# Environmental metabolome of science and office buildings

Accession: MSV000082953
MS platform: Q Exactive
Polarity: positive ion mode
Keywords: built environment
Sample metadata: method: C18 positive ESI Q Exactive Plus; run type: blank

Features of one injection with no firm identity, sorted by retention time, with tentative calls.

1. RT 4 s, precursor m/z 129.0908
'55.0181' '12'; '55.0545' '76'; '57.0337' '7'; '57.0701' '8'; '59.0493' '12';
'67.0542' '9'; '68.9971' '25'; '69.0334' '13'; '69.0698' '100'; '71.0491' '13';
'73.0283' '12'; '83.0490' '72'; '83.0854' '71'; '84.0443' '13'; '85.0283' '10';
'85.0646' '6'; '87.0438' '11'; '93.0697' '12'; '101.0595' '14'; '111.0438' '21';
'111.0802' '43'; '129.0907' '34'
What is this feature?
C7H13O2+; most likely C7H12O2 as [M+H]+. No structure assigned. Estimated probability 0.89.

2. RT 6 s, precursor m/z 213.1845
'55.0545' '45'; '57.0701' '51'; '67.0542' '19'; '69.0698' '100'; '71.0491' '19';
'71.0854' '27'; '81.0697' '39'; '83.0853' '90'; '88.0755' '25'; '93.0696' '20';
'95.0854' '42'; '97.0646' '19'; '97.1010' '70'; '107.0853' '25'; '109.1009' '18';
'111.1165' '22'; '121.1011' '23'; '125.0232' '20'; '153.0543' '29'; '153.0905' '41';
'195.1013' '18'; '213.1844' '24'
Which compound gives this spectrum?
C13H25O2+; most likely C13H24O2 as [M+H]+. No structure assigned. Estimated probability 0.78.

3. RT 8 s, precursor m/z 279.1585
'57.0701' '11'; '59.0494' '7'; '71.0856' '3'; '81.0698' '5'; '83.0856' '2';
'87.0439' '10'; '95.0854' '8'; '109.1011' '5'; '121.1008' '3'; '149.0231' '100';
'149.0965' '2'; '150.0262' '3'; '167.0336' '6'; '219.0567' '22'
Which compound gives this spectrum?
Likely Dibutyl phthalate, CCCCOC(=O)c1ccccc1C(=O)OCCCC or a close isomer (C16H22O4, [M+H]+). Likely class: Benzene and substituted derivatives. Estimated probability 0.78.
Chance of each structure for C16H22O4 [M+H]+: Dibutyl phthalate, CCCCOC(=O)c1ccccc1C(=O)OCCCC (78%); Diisobutyl phthalate, CC(C)COC(=O)c1ccccc1C(=O)OCC(C)C (6%); not listed (16%)

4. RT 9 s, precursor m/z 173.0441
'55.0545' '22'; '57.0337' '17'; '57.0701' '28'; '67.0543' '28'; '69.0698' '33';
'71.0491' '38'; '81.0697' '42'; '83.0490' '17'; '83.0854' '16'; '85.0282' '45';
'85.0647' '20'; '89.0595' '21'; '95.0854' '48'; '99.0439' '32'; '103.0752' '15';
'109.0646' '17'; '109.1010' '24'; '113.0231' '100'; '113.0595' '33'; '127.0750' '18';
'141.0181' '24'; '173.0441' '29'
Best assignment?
Tentative composition C7H9O5+. Estimated probability 0.87.

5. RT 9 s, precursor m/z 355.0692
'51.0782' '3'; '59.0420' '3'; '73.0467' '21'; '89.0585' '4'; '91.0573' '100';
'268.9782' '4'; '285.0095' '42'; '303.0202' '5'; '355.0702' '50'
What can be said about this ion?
Likely siloxane background ion. Estimated probability 0.95.

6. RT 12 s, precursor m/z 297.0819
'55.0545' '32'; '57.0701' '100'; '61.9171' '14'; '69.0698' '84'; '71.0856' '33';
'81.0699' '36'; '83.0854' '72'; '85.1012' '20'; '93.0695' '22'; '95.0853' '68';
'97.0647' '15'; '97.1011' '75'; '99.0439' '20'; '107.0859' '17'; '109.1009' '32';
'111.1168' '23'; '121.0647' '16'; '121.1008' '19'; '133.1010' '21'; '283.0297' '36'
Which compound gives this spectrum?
Likely metal adduct ion. A better scan would help confirm this. Estimated probability 0.78.

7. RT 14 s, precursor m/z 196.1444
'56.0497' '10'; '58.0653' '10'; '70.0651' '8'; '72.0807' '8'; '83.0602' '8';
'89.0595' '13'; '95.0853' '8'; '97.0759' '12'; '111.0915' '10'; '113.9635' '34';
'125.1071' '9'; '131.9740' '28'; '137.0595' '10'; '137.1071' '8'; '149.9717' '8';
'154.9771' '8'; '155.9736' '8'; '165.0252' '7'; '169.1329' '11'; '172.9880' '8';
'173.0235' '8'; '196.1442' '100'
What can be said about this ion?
Tentative composition C10H18N3O+. Another ion of the same compound would help confirm this. Estimated probability 0.73.

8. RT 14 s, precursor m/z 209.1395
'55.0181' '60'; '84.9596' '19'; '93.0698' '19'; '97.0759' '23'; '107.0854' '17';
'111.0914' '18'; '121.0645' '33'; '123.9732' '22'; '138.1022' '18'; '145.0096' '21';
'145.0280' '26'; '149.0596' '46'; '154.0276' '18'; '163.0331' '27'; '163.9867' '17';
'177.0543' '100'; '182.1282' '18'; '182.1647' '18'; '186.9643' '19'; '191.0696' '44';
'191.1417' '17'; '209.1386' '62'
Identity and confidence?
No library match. No formula scored well. Losses from the precursor: HCN to 182.1282. Small ions: 138.1022 C7H12N3+, 111.0914 C6H11N2+, 97.0759 C5H9N2+.
